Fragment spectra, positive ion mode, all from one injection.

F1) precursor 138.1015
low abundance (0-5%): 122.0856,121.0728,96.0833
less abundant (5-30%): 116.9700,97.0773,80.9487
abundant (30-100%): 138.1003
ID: Composition C7H12N3+; not identified further. This scan alone may not settle the call. Retention 14.1 min.

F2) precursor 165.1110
low abundance (0-5%): 149.0785 [C5H10N4Na+ (loss of CH4)],148.0868,83.0597 [C4H7N2+ (loss of C2H7N2Na)]
less abundant (5-30%): 125.0790,123.0894 [C5H12N2Na+ (loss of CH2N2)],120.9685,119.9742,107.0586
abundant (30-100%): 165.1103 [C6H14N4Na+ precursor],124.0868 [C6H10N3+ (loss of H4NNa)]
ID: Tentative composition C6H14N4Na+. This spectrum alone may not be enough to confirm it. Estimated probability 0.68. Retention 14.1 min.

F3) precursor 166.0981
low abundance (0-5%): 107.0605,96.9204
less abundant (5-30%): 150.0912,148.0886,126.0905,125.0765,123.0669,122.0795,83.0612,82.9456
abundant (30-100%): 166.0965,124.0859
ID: Mass differences fit H2O to 148.0886. Retention 14.1 min.

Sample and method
Species: Citrus sinensis
Mass spectrometer: maXis 4G
Preparation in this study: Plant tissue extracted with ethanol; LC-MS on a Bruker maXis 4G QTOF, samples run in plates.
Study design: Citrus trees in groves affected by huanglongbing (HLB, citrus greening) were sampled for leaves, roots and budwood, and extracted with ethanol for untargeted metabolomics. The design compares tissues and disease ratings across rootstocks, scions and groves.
Sample metadata: hlb disease rating: 3; strain: Parson Brown; material: Roots; health: Sick; genotype: rootstock: Sour Orange
Project: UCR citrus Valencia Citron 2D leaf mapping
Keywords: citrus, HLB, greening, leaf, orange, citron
